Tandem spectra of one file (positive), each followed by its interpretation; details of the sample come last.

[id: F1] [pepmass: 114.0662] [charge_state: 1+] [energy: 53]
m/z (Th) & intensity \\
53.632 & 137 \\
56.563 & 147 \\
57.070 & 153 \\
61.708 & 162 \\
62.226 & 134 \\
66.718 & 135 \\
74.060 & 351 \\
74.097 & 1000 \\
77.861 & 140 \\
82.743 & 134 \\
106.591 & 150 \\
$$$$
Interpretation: Best ion formula, uncertain: C4H8N3O+. Much of the strong signal is not assigned to this ion. RT = 31.7 min

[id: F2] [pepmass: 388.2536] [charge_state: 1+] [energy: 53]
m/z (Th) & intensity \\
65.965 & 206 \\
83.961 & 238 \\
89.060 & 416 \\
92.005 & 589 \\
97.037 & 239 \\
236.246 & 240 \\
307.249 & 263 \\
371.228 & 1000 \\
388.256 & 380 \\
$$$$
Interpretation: Losses from the precursor: NH3 to 371.228. Best ion formula, uncertain: C16H38NO9+. This scan alone may not settle the call. RT = 31.6 min

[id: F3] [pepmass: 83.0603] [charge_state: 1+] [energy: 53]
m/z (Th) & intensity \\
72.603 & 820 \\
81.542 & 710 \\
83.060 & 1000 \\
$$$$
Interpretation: Composition C4H7N2+; not identified further. This scan alone may not settle the call. RT = 31.7 min

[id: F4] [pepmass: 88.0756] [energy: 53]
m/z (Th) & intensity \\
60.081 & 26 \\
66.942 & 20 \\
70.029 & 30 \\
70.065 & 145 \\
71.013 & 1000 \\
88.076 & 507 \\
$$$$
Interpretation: Ion C4H10NO+, likely [M+H]+ of C4H9NO; structure open. Much of the strong signal is not assigned to this ion. The spectrum may be mixed. RT = 31.6 min

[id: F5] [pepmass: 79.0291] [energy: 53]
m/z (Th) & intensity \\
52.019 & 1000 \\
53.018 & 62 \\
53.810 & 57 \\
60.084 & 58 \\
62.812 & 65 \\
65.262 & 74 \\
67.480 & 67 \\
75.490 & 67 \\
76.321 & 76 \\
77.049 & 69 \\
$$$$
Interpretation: Losses from the precursor: HCN to 52.019. Ion C4H3N2+, likely [M+H]+ of C4H2N2; structure open. RT = 31.6 min.
Chance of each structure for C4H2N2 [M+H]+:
  fumaronitrile, N#CC=CC#N, p=0.13
  not listed, p=0.87

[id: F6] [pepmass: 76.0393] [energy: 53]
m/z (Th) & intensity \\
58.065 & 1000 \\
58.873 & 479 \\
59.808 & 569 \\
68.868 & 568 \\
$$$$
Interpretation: Best ion formula, uncertain: C2H6NO2+. This scan alone may not settle the call. Much of the strong signal is not assigned to this ion. RT = 31.7 min

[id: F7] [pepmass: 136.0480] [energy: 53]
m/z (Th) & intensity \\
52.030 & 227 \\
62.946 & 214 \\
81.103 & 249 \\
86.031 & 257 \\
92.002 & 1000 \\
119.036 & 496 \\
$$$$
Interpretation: Composition C4H7N3NaO+; not identified further. This ion alone may not settle the call. The spectrum may be mixed. RT = 31.6 min

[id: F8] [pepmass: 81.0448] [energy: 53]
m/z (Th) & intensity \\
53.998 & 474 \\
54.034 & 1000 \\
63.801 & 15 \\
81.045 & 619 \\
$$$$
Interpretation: Losses from the precursor: HCN to 54.034. Ion C4H5N2+, likely [M+H]+ of C4H4N2; structure open. RT = 31.7 min.
Chance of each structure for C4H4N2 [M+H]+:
  Pyrimidine, c1cncnc1, p=0.29
  Pyridazine, c1ccnnc1, p=0.07
  Pyrazine, c1cnccn1, p=0.07
  not listed, p=0.57

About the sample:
Source: Mus musculus
Instrument: Thermo Q Exactive Orbitrap
Study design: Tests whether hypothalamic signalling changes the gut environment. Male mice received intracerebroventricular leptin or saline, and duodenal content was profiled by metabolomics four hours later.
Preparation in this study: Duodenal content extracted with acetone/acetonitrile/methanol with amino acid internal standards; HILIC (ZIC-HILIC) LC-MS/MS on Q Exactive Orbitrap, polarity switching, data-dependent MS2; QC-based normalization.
Treatment: intracerebroventricular leptin
Dose: 3 µg per mouse
Material: duodenum intestinal content
Time: 4 h after injection
Dataset: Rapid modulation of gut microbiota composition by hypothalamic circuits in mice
